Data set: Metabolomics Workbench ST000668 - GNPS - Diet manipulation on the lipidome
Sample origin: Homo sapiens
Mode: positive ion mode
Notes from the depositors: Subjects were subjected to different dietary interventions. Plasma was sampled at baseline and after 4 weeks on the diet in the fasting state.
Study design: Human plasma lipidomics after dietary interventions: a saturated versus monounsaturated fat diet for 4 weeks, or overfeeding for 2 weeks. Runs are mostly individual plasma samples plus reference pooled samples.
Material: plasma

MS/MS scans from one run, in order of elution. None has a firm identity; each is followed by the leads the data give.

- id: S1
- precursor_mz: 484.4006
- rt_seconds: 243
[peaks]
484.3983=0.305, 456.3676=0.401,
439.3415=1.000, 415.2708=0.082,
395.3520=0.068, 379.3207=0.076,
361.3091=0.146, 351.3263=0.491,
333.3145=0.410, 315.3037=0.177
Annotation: Neutral losses: C2H7N to 439.3415. Ranked ion formulas (unconfirmed): C28H54NO5+, score 0.56. Under C28H54NO5+: main product ions: 456.3676 C26H50NO5+, 439.3415 C26H47O5+, 395.3520 C25H47O3+, 379.3207 C24H43O3+, 351.3263 C23H43O2+, 333.3145 C23H41O+. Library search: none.

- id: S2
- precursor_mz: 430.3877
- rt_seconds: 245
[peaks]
430.3888=1.000 (precursor), 312.3261=0.753 (C20H42NO+),
297.2794=0.226 (C19H37O2+), 174.1487=0.149 (C9H20NO2+),
156.1375=0.046 (C9H18NO+)
Annotation: The ion is C25H52NO4+. Likely class: Fatty Acyls. A better scan would help confirm this.

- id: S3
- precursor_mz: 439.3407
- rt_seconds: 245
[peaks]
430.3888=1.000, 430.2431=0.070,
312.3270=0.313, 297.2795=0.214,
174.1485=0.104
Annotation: The ion is C26H47O5+. This ion alone may not settle the call. Some main peaks are unassigned, so the spectrum may be mixed.

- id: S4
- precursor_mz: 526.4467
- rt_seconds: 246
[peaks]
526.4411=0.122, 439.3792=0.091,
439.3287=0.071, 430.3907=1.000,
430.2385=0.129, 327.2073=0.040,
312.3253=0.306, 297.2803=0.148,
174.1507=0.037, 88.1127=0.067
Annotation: Ranked ion formulas (unconfirmed): C31H60NO5+, score 0.63. Under C31H60NO5+: fragment formulas: 439.3792 C27H51O4+, 430.3907 C25H52NO4+, 312.3253 C20H42NO+, 297.2803 C19H37O2+. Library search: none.

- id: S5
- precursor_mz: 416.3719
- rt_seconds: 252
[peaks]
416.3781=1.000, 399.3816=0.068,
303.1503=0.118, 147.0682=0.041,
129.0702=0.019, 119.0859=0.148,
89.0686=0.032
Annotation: Small ions: 129.0702 C10H9+, 119.0859 C9H11+. Formula: undetermined. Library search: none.

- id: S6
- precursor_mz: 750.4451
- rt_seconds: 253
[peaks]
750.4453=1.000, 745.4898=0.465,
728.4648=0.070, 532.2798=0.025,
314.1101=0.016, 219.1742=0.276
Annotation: Ion formula probably C44H61N3NaO6+.

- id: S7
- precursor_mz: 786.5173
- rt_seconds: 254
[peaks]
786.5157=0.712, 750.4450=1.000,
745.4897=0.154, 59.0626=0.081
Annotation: Ion formula probably C46H68N5O6+. This ion alone may not settle the call. Some main peaks are unassigned, so the spectrum may be mixed.

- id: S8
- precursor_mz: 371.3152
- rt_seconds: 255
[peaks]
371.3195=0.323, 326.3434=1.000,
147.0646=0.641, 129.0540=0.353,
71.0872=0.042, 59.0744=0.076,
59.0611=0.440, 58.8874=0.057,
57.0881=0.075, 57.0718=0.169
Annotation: The ion is C22H43O4+. A better scan would help confirm this. Some main peaks are unassigned, so the spectrum may be mixed.

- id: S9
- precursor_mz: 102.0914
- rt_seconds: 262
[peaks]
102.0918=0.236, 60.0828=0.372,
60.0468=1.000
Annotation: Ion formula probably C5H12NO+. Some main peaks are unassigned, so the spectrum may be mixed.

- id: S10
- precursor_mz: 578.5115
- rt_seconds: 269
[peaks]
578.5102=0.188 (precursor), 561.4844=0.541 (C36H65O4+ (loss of NH3)),
543.4759=0.103 (C36H63O3+ (loss of H2O + NH3)), 525.4710=0.035,
396.3923=0.219, 351.3421=0.035,
338.3415=1.000 (C22H44NO+), 321.3159=0.143 (C22H41O+),
303.3052=0.064 (C22H39+)
Annotation: Ion formula probably C36H68NO4+. A better scan would help confirm this.

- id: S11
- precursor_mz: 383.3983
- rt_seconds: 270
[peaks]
383.3975=0.839 (precursor), 376.2957=0.167,
340.3494=0.641, 338.3411=0.128 (C22H44NO+ (loss of C2H7N)),
323.3208=0.092, 312.3243=1.000 (C20H42NO+ (loss of C4H9N))
Annotation: The ion is C24H51N2O+. A better scan would help confirm this.
Candidates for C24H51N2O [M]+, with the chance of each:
- 0.30 trimethyl-[3-(octadecanoylamino)propyl]azanium, CCCCCCCCCCCCCCCCCC(=O)NCCC[N+](C)(C)C
- 0.70 not listed

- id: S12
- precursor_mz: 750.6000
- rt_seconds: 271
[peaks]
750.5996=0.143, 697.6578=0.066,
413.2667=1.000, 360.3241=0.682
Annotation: Ranked ion formulas (unconfirmed): C41H85NO8P+, score 0.45; C48H80NO5+, score 0.09. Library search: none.

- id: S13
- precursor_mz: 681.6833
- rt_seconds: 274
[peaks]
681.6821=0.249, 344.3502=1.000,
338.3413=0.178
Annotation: Ranked ion formulas (unconfirmed): C43H89N2O3+, score 0.52. If right, neutral C43H88N2O3, [M+H]+. Under C43H89N2O3+: assigned ions: 344.3502 C21H46NO2+, 338.3413 C22H44NO+. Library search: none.

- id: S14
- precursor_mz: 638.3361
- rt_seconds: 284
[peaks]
638.3336=0.159 (precursor), 622.9330=0.125,
622.3621=0.140, 621.3071=1.000 (C33H51O7P2+ (loss of NH3)),
565.2448=0.678 (C29H43O7P2+ (loss of C4H11N)), 509.1827=0.636 (C25H35O7P2+),
453.1211=0.237 (C21H27O7P2+), 335.1764=0.238,
279.1140=0.161 (C15H20O3P+), 271.2054=0.158 (C19H27O+)
Annotation: Ion formula probably C33H54NO7P2+.
Candidates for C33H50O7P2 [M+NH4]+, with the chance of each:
- 0.39 CC(C)(C)c1ccc(OP2OCC3(CO2)COP(=O)(Oc2ccc(C(C)(C)C)cc2C(C)(C)C)OC3)c(C(C)(C)C)c1
- 0.61 not listed

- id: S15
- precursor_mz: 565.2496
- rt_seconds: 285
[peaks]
565.2483=1.000 (precursor), 509.1856=0.638 (C25H35O7P2+ (loss of C4H8)),
453.1223=0.118 (C21H27O7P2+), 397.0569=0.026,
335.1739=0.075 (C12H33O6P2+), 297.1286=0.028 (C22H17O+),
279.1151=0.107, 271.2041=0.064 (C19H27O+),
223.0519=0.165 (C11H12O3P+), 215.1418=0.028 (C15H19O+)
Annotation: Ion formula probably C29H43O7P2+.

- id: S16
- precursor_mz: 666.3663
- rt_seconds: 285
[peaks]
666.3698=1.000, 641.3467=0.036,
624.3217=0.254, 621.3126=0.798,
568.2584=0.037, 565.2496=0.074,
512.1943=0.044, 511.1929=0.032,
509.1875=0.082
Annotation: Neutral losses: C3H6 to 624.3217. Ranked ion formulas (unconfirmed): C31H56NO14+, score 0.16. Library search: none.

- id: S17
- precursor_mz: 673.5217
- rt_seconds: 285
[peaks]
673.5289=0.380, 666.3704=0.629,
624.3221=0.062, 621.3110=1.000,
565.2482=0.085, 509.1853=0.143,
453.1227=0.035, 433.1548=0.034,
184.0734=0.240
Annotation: Ion formula probably C37H74N2O6P+. Some main peaks are unassigned, so the spectrum may be mixed.

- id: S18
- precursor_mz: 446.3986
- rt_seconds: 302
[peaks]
446.3931=0.390, 428.3879=1.000 (C29H50NO+ (loss of H2O)),
419.3465=0.106, 219.0784=0.057,
202.1240=0.037, 164.1068=0.058 (C10H14NO+),
153.0516=0.032, 149.0232=0.681,
139.0731=0.046, 120.0793=0.057
Annotation: Ion formula probably C29H52NO2+.

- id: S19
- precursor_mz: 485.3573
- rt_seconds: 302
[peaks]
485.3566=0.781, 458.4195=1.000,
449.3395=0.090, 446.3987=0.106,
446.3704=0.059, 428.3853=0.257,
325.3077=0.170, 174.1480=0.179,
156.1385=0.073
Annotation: Ion formula probably C29H50NaO4+. This ion alone may not settle the call. Some main peaks are unassigned, so the spectrum may be mixed.

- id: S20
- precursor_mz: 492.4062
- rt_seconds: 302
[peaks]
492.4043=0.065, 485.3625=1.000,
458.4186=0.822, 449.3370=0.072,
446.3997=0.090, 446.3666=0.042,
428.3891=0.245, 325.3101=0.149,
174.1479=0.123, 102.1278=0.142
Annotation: Ion formula probably C30H54NO4+. A better scan would help confirm this. Some main peaks are unassigned, so the spectrum may be mixed.

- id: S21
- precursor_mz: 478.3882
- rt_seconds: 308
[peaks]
478.3894=0.337 (precursor), 391.2843=0.391 (C24H39O4+ (loss of C5H13N)),
279.1587=0.144 (C16H23O4+), 209.0797=0.060 (C11H13O4+),
191.0698=0.065 (C11H11O3+), 167.0338=0.133 (C8H7O4+),
149.0232=1.000 (C8H5O3+), 88.1131=0.981 (C5H14N+)
Annotation: Ion formula probably C29H52NO4+.

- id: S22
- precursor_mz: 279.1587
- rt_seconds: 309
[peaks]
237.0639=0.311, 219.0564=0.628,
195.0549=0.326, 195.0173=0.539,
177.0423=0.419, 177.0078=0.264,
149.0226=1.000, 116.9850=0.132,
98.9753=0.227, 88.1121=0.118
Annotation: C16H23O4+; most likely C16H22O4 as [M+H]+. No structure assigned. Some main peaks are unassigned, so the spectrum may be mixed.

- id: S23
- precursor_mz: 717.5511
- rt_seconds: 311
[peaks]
717.5532=0.214 (precursor), 675.5417=1.000 (C37H76N2O6P+ (loss of C2H2O)),
184.0732=0.645 (C5H15NO4P+)
Annotation: C39H78N2O7P+; most likely C39H77N2O7P as [M+H]+. No structure assigned.

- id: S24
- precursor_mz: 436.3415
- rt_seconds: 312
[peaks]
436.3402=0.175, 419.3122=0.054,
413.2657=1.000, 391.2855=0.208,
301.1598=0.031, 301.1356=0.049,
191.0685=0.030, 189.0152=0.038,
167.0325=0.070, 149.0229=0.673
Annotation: The ion is C26H46NO4+. A better scan would help confirm this.

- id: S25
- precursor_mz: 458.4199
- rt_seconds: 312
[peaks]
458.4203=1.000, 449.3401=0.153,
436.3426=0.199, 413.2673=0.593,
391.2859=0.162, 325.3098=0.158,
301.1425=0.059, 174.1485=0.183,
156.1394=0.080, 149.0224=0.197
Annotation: The ion is C27H56NO4+. A better scan would help confirm this.

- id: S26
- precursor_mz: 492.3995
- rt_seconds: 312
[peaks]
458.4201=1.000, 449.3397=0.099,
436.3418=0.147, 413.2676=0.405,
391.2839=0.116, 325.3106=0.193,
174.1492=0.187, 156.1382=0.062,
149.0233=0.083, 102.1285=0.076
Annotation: Small ions: 174.1492 C9H20NO2+, 102.1285 C6H16N+. Formula: undetermined. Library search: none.

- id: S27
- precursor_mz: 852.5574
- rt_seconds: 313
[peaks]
835.5352=0.031, 697.5262=1.000 (C40H73O9+),
638.4520=0.488, 575.5034=0.164 (C37H67O4+),
514.4590=0.399
Annotation: Ion formula probably C43H83NO13P+.

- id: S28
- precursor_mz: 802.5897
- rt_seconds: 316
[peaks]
802.5938=0.906 (precursor), 784.5825=1.000 (C44H83NO8P+ (loss of H2O)),
713.4975=0.946 (C39H72NO8P+•), 677.5469=0.653 (C38H78O7P+),
654.4274=0.217, 617.1786=0.046,
184.0729=0.397 (C5H15NO4P+)
Annotation: Ion formula probably C44H85NO9P+. A better scan would help confirm this.

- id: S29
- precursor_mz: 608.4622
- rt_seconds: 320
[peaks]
608.4650=0.451 (precursor), 478.3928=0.126,
391.2824=0.360, 383.3329=0.076,
279.1585=0.167 (C16H23O4+), 209.0799=0.108 (C11H13O4+),
191.0685=0.123, 184.0749=0.090 (C12H10NO+),
167.0336=0.144 (C8H7O4+), 149.0233=1.000 (C8H5O3+)
Annotation: C32H67NO7P+; most likely C32H66NO7P as [M+H]+. No structure assigned. A better scan would help confirm this.

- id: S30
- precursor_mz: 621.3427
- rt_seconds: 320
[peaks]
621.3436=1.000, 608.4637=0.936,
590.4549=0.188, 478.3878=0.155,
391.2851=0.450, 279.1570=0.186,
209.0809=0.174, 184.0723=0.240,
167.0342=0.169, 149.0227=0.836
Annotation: Reads as siloxane background ion. A better scan would help confirm this.
